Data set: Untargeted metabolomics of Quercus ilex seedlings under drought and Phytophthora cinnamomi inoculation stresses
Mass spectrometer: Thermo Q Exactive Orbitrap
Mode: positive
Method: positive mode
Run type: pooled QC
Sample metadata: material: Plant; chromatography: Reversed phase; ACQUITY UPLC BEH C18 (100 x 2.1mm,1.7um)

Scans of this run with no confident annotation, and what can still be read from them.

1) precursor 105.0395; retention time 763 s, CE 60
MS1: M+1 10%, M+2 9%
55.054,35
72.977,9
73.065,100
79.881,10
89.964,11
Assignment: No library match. No confident formula.

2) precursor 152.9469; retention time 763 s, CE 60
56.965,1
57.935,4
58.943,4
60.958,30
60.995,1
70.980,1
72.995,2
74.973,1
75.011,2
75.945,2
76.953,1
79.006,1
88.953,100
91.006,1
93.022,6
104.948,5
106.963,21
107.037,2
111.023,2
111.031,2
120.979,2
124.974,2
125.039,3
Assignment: Reads as inorganic or metal-containing ion. The spectrum may be mixed.

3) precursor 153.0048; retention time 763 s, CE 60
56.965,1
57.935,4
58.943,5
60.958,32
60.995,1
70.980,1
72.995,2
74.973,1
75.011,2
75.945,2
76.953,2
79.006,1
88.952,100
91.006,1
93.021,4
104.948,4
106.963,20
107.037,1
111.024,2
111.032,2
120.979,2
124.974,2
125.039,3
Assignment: Reads as inorganic or metal-containing ion. The spectrum may be mixed.

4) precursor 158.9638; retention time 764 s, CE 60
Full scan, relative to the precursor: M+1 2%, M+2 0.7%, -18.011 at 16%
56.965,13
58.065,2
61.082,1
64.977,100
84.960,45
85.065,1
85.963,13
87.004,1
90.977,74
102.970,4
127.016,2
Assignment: Reads as inorganic or metal-containing ion.

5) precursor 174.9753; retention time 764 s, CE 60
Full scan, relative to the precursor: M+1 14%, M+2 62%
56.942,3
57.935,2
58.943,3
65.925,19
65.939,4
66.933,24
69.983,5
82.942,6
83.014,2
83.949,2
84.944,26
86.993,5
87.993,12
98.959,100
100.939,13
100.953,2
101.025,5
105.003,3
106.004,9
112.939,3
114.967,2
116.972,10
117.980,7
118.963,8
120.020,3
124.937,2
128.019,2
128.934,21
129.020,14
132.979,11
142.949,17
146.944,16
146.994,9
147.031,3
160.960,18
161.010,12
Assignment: Reads as inorganic or metal-containing ion.

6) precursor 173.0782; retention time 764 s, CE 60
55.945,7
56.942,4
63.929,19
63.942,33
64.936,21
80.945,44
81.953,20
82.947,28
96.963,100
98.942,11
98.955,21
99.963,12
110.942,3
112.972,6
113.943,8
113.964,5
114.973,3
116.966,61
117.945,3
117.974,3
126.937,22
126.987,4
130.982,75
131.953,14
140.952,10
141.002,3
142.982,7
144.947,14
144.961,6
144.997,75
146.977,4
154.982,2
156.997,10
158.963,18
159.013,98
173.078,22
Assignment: Reads as inorganic or metal-containing ion. The spectrum may be mixed.

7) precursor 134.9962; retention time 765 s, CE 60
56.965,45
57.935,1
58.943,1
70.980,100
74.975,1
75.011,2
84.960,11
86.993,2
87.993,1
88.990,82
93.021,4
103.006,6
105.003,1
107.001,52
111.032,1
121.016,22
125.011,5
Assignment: Reads as calcium adduct ion (CaC2H7O4+). The spectrum may be mixed.

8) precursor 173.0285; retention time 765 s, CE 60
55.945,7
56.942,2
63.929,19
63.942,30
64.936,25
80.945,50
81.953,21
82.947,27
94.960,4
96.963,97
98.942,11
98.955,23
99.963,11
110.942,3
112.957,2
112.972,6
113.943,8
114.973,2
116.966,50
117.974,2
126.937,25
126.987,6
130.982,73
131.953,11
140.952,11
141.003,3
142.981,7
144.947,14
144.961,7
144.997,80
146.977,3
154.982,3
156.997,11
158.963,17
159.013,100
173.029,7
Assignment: Reads as inorganic or metal-containing ion. The spectrum may be mixed.
